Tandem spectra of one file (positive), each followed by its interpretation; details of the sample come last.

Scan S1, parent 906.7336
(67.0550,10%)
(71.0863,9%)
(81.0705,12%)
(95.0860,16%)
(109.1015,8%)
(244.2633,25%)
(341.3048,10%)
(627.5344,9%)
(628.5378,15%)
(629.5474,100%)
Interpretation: Ion formula probably C54H101NO7P+. The call may need more than this one scan. Estimated probability 0.61. Energy setting: 25.
Peak formulas, by exact mass: 67.0550: C5H7+; 71.0863: C5H11+; 81.0705: C6H9+; 95.0860: C7H11+; 109.1015: C8H13+

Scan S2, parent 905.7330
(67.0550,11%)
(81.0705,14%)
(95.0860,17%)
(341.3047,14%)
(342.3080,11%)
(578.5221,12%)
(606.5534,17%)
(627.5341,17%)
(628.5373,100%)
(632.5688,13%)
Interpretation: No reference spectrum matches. Formula: undetermined. Low-mass fragments fit 95.0860 C7H11+, 81.0705 C6H9+, 67.0550 C5H7+. Energy setting: 25.

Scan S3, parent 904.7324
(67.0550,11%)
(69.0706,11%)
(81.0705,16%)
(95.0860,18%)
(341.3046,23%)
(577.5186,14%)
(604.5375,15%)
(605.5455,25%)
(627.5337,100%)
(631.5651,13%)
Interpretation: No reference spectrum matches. Formula: undetermined. Low-mass fragments fit 95.0860 C7H11+, 81.0705 C6H9+, 69.0706 C5H9+, 67.0550 C5H7+. Energy setting: 25.

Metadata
Organism: Mus musculus
MS platform: Thermo Q Exactive Plus Orbitrap
Preparation in this study: Liver homogenized in water, extracted with CHCl3/MeOH with internal standards, phase separation with ammonium acetate; direct infusion ESI positive on Q Exactive Plus, LipidXplorer quantification.
Run details: dose: 100 mg/kg body weight weekly; time: 12 weeks; material: liver; treatment: 500 nm polystyrene microplastic; condition: 500 nm
Data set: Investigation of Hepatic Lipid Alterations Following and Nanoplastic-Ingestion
